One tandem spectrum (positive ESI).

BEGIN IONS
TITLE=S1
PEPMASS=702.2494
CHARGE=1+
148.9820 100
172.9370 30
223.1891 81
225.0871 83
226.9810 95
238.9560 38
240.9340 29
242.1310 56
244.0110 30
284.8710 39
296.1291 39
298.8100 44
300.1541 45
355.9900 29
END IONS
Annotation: Not annotated. Observed at 3.1 min.

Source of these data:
Sample origin: Homo sapiens
Instrument: Orbitrap Eclipse
Material: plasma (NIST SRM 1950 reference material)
Method: MS/MS in quadrupole linear ion trap
Project: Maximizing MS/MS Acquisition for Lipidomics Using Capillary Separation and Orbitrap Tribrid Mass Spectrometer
